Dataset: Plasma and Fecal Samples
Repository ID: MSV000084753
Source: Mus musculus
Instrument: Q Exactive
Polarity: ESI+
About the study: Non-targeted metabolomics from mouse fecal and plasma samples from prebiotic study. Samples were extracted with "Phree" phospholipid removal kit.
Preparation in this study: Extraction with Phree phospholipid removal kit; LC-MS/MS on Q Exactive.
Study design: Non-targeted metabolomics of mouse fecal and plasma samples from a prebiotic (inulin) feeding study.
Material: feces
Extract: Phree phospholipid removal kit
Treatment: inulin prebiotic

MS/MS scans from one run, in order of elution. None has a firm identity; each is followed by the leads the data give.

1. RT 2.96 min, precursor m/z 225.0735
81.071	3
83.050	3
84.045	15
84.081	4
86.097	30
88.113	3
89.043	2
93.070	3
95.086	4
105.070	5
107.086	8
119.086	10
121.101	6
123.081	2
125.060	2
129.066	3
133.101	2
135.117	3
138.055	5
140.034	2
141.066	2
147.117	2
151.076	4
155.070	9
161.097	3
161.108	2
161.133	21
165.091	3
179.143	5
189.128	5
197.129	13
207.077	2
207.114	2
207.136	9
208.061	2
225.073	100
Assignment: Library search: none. Formula: undetermined. Small ions: 129.066 C5H9N2O2+, 125.060 C7H9O2+, 123.081 C8H11O+, 95.086 C7H11+, 93.070 C7H9+, 84.045 C4H6NO+, 83.050 C5H7O+, 81.071 C6H9+. Possible markers: 84.045 (glutamate or glutamine fragment).

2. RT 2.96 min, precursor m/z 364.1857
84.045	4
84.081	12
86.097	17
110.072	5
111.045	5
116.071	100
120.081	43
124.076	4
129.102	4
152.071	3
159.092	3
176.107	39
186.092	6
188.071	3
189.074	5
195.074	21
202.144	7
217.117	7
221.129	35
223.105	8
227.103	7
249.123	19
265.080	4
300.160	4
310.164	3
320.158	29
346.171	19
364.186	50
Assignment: Best ion formula, uncertain: C16H27N3NaO5+. This ion alone may not settle the call.
Peaks: 84.045: C4H6NO+ | 84.081: C5H10N+ | 86.097: C5H12N+ | 110.072: C5H8N3+ | 111.045: C6H7O2+ | 116.071: C5H10NO2+ | 120.081: C8H10N+ | 124.076: C7H10NO+ | 129.102: C6H13N2O+ | 176.107: C11H14NO+ | 186.092: C12H12NO+ | 189.074: C6H14NaO5+ | 195.074: C7H12N2NaO3+ | 202.144: C10H20NO3+ | 221.129: C12H17N2O2+ | 223.105: C9H16N2NaO3+ | 227.103: C10H15N2O4+ | 249.123: C13H17N2O3+ | 320.158: C14H23N3NaO4+ | 364.186: C16H27N3NaO5+ precursor

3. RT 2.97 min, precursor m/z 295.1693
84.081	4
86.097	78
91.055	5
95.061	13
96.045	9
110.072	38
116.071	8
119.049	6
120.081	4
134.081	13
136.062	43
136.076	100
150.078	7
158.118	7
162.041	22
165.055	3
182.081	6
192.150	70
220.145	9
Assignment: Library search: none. Formula: undetermined. Small ions: 150.078 C6H8N5+, 136.062 C5H6N5+, 134.081 C5H12NO3+, 116.071 C5H10NO2+, 110.072 C5H8N3+, 95.061 C5H7N2+, 86.097 C5H12N+. Possible markers: 136.062 (protonated adenine), 110.072 (histidine immonium), 86.097 (leucine or isoleucine immonium).

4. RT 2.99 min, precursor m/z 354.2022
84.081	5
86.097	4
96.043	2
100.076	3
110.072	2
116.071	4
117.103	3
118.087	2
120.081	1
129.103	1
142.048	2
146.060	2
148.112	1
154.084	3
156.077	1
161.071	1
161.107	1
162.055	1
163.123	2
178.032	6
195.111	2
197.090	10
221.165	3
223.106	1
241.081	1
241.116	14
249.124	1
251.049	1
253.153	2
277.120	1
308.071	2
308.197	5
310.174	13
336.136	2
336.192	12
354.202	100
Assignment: Best ion formula, uncertain: C15H29N3NaO5+.
Peaks: 84.081: C5H10N+ | 86.097: C5H12N+ | 96.043: C3H7NNaO+ | 100.076: C5H10NO+ | 110.072: C5H8N3+ | 116.071: C5H10NO2+ | 117.103: C5H13N2O+ | 118.087: C5H12NO2+ | 120.081: C8H10N+ | 129.103: C6H13N2O+ | 142.048: C4H9NNaO3+ | 146.060: C9H8NO+ | 148.112: C10H14N+ | 154.084: C6H13NNaO2+ | 156.077: C6H10N3O2+ | 161.071: C9H9N2O+ | 161.107: C10H13N2+ | 162.055: C9H8NO2+ | 163.123: C10H15N2+ | 195.111: C8H16N2NaO2+ | 197.090: C7H14N2NaO3+ | 221.165: C13H21N2O+ | 223.106: C9H16N2NaO3+ | 241.081: C8H14N2NaO5+ | 241.116: C9H18N2NaO4+ | 249.124: C13H17N2O3+ | 253.153: C11H22N2NaO3+ | 310.174: C13H25N3NaO4+ | 354.202: C15H29N3NaO5+ precursor

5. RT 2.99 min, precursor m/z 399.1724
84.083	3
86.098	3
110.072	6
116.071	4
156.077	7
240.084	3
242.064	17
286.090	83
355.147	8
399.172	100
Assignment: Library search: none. Formula: undetermined. Small ions: 156.077 C6H10N3O2+, 110.072 C5H8N3+.

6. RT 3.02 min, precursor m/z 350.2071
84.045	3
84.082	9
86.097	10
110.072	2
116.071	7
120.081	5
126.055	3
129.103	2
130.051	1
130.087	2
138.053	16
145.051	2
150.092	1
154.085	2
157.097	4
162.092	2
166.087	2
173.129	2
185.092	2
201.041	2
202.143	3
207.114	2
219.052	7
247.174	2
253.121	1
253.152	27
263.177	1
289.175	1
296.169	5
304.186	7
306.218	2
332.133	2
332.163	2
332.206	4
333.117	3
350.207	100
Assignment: Best ion formula, uncertain: C16H29N3NaO4+. A better scan would help confirm this.
Peaks: 84.045: C4H6NO+ | 84.082: C5H10N+ | 86.097: C5H12N+ | 110.072: C5H8N3+ | 116.071: C5H10NO2+ | 120.081: C8H10N+ | 126.055: C6H8NO2+ | 129.103: C6H13N2O+ | 130.051: C5H8NO3+ | 130.087: C6H12NO2+ | 138.053: C5H9NNaO2+ | 150.092: C9H12NO+ | 154.085: C6H13NNaO2+ | 157.097: C7H13N2O2+ | 162.092: C10H12NO+ | 166.087: C9H12NO2+ | 173.129: C8H17N2O2+ | 185.092: C8H13N2O3+ | 202.143: C10H20NO3+ | 207.114: C11H15N2O2+ | 253.152: C11H22N2NaO3+ | 263.177: C15H23N2O2+ | 350.207: C16H29N3NaO4+ precursor
Candidates for C16H29N3O4 [M+Na]+, with the chance of each: 12% Val-Leu-Pro, CC(C)CC(NC(=O)C(N)C(C)C)C(=O)N1CCCC1C(=O)O | 8% Val-Ile-Pro, CCC(C)C(NC(=O)C(N)C(C)C)C(=O)N1CCCC1C(=O)O | 80% other

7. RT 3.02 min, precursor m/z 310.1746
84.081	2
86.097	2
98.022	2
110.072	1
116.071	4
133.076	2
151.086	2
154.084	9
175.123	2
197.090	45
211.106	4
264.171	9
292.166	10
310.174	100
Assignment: C13H25N3NaO4+; most likely C13H25N3O4 as [M+Na]+. No structure assigned.
Peaks: 84.081: C5H10N+ | 98.022: C2H5NNaO2+ | 116.071: C5H10NO2+ | 133.076: C8H9N2+ | 154.084: C6H13NNaO2+ | 197.090: C7H14N2NaO3+ | 211.106: C8H16N2NaO3+ | 310.174: C13H25N3NaO4+ precursor

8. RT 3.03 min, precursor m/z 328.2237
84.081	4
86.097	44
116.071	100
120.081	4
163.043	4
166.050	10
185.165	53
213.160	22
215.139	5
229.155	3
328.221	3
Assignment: [M+H]+ of C16H29N3O4; a weak lead is Ile-Val-Pro, CCC(C)C(N)C(=O)NC(C(=O)N1CCCC1C(=O)O)C(C)C or something close to it.
Peaks: 84.081: C5H10N+ | 86.097: C5H12N+ | 116.071: C5H10NO2+ | 120.081: C8H10N+ | 166.050: C8H8NO3+ | 185.165: C10H21N2O+ | 213.160: C11H21N2O2+ | 215.139: C10H19N2O3+ | 328.221: C16H30N3O4+ precursor
Candidates for C16H29N3O4 [M+H]+, with the chance of each: 4% Val-Leu-Pro, CC(C)CC(NC(=O)C(N)C(C)C)C(=O)N1CCCC1C(=O)O | 4% Leu-Val-Pro, CC(C)CC(N)C(=O)NC(C(=O)N1CCCC1C(=O)O)C(C)C | 3% Val-Ile-Pro, CCC(C)C(NC(=O)C(N)C(C)C)C(=O)N1CCCC1C(=O)O | 3% Ile-Val-Pro, CCC(C)C(N)C(=O)NC(C(=O)N1CCCC1C(=O)O)C(C)C | 86% other

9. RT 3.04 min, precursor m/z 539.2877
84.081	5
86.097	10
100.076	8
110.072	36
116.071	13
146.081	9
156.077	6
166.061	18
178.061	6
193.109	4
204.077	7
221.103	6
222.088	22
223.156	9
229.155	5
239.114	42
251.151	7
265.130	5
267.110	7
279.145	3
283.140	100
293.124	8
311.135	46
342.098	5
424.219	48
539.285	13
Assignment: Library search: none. Formula: undetermined. Small ions: 156.077 C6H10N3O2+, 146.081 C6H12NO3+, 116.071 C5H10NO2+, 100.076 C5H10NO+, 86.097 C5H12N+, 84.081 C5H10N+.

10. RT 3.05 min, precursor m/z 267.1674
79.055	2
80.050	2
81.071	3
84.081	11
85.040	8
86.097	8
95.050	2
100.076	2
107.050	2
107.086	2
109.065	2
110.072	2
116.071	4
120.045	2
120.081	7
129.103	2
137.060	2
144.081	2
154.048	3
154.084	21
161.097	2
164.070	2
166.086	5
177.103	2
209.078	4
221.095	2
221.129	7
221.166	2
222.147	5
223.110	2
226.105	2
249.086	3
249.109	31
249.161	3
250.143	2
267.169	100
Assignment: C12H24N2NaO3+; most likely C12H24N2O3 as [M+Na]+. No structure assigned.
Peaks: 79.055: C6H7+ | 80.050: C5H6N+ | 81.071: C6H9+ | 84.081: C5H10N+ | 85.040: C3H5N2O+ | 86.097: C5H12N+ | 95.050: C6H7O+ | 100.076: C5H10NO+ | 107.050: C7H7O+ | 107.086: C8H11+ | 109.065: C7H9O+ | 116.071: C5H10NO2+ | 120.045: C7H6NO+ | 120.081: C8H10N+ | 129.103: C6H13N2O+ | 137.060: C8H9O2+ | 144.081: C10H10N+ | 154.048: C5H9NNaO3+ | 154.084: C6H13NNaO2+ | 161.097: C11H13O+ | 166.086: C9H12NO2+ | 222.147: C11H21NNaO2+ | 267.169: C12H24N2NaO3+ precursor
Candidates for C12H24N2O3 [M+Na]+, with the chance of each: 9% Leucylleucine, CC(C)CC(N)C(=O)NC(CC(C)C)C(=O)O | 6% H-Ile-Leu-OH, CCC(C)C(N)C(=O)NC(CC(C)C)C(=O)O | 85% other

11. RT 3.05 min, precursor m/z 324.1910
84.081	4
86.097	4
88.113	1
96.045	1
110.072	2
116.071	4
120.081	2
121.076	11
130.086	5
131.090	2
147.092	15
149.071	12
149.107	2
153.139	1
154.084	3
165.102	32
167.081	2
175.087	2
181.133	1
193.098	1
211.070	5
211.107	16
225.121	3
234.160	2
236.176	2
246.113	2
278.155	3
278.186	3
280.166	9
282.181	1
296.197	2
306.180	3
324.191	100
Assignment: C16H26N3O4+; most likely C16H25N3O4 as [M+H]+. No structure assigned.
Peaks: 84.081: C5H10N+ | 86.097: C5H12N+ | 110.072: C5H8N3+ | 116.071: C5H10NO2+ | 120.081: C8H10N+ | 121.076: C7H9N2+ | 130.086: C6H12NO2+ | 147.092: C9H11N2+ | 149.071: C8H9N2O+ | 149.107: C9H13N2+ | 165.102: C9H13N2O+ | 167.081: C8H11N2O2+ | 175.087: C10H11N2O+ | 234.160: C13H20N3O+ | 236.176: C13H22N3O+ | 246.113: C14H16NO3+ | 278.186: C15H24N3O2+ | 280.166: C14H22N3O3+ | 296.197: C15H26N3O3+ | 306.180: C16H24N3O3+ | 324.191: C16H26N3O4+ precursor

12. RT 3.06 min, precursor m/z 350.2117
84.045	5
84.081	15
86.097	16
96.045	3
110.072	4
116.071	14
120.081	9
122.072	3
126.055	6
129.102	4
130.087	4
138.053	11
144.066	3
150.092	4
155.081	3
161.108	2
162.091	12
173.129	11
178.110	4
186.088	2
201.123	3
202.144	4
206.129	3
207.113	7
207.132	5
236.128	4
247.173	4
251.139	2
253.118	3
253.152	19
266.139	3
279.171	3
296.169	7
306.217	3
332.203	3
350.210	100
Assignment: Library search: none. Formula: undetermined. Small ions: 161.108 C10H13N2+, 150.092 C9H12NO+, 144.066 C6H10NO3+, 130.087 C6H12NO2+, 129.102 C6H13N2O+, 126.055 C6H8NO2+, 122.072 C6H8N3+, 120.081 C8H10N+, 116.071 C5H10NO2+, 96.045 C5H6NO+, 86.097 C5H12N+, 84.081 C5H10N+, 84.045 C4H6NO+. Possible markers: 120.081 (phenylalanine immonium), 86.097 (leucine or isoleucine immonium), 84.081 (lysine or pipecolate immonium).

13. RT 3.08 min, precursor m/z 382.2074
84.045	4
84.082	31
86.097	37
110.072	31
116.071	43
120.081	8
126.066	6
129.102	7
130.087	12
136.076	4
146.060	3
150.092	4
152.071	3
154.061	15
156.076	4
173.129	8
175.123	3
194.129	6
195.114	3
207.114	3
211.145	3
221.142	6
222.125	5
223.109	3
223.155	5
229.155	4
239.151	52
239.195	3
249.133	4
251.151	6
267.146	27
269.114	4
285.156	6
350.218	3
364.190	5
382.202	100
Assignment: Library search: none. Formula: undetermined. Small ions: 173.129 C8H17N2O2+, 154.061 C6H8N3O2+, 152.071 C8H10NO2+, 150.092 C9H12NO+, 136.076 C8H10NO+, 130.087 C6H12NO2+, 126.066 C5H8N3O+, 120.081 C8H10N+, 116.071 C5H10NO2+, 86.097 C5H12N+, 84.082 C5H10N+, 84.045 C4H6NO+. Possible markers: 120.081 (phenylalanine immonium), 86.097 (leucine or isoleucine immonium), 84.082 (lysine or pipecolate immonium).

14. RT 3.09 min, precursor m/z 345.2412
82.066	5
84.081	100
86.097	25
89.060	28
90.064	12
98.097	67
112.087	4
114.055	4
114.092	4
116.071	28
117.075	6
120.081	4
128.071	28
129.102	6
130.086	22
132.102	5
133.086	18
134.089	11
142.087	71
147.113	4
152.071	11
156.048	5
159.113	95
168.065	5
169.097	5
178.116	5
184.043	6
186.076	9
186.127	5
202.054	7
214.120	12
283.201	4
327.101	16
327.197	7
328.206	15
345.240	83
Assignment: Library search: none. Formula: undetermined. Small ions: 142.087 C7H12NO2+, 133.086 C6H13O3+, 130.086 C6H12NO2+, 129.102 C6H13N2O+, 128.071 C6H10NO2+, 116.071 C5H10NO2+, 98.097 C6H12N+, 89.060 C4H9O2+, 86.097 C5H12N+, 84.081 C5H10N+, 82.066 C5H8N+. Possible markers: 133.086 (polyethylene glycol unit), 89.060 (polyethylene glycol unit), 86.097 (leucine or isoleucine immonium).

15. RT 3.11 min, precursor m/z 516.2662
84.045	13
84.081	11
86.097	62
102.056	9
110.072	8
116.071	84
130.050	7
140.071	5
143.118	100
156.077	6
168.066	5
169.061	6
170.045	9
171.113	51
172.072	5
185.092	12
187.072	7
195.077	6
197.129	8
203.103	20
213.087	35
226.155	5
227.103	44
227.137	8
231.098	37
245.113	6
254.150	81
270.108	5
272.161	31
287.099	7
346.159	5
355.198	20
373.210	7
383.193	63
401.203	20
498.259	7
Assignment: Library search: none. Ranked ion formulas (unconfirmed): C22H38N5O9+ 0.10. Small ions: 172.072 C6H10N3O3+, 169.061 C7H9N2O3+, 168.066 C8H10NO3+, 156.077 C6H10N3O2+, 143.118 C7H15N2O+, 130.050 C5H8NO3+, 116.071 C5H10NO2+, 110.072 C5H8N3+, 102.056 C4H8NO2+, 86.097 C5H12N+, 84.081 C5H10N+, 84.045 C4H6NO+. Possible markers: 86.097 (leucine or isoleucine immonium).

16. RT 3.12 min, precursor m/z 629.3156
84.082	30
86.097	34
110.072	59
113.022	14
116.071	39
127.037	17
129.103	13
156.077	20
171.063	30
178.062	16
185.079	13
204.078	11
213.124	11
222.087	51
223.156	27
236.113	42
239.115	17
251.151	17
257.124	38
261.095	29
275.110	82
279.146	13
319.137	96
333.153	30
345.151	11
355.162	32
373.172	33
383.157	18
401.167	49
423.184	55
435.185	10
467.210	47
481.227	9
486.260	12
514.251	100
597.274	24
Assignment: C27H45N6O11+; most likely C27H44N6O11 as [M+H]+. No structure assigned. A better scan would help confirm this.
Peaks: 84.082: C5H10N+ | 86.097: C5H12N+ | 110.072: C5H8N3+ | 116.071: C5H10NO2+ | 129.103: C6H13N2O+ | 156.077: C6H10N3O2+ | 178.062: C8H8N3O2+ | 204.078: C10H10N3O2+ | 213.124: C10H17N2O3+ | 222.087: C10H12N3O3+ | 223.156: C11H19N4O+ | 236.113: C9H18NO6+ | 239.115: C10H15N4O3+ | 251.151: C12H19N4O2+ | 261.095: C7H13N6O5+ | 275.110: C8H15N6O5+ | 401.167: C16H25N4O8+ | 423.184: C14H27N6O9+ | 435.185: C15H27N6O9+ | 467.210: C16H31N6O10+ | 481.227: C17H33N6O10+ | 486.260: C26H36N3O6+ | 514.251: C22H36N5O9+
Candidates for C27H44N6O11 [M+H]+, with the chance of each: 12% CCC(C)C(NC(=O)C(Cc1cnc[nH]1)NC(=O)C(NCC(=O)C(O)C(O)C(O)CO)C(C)O)C(=O)N1CCCC1C(=O)O (in silico) | 88% other
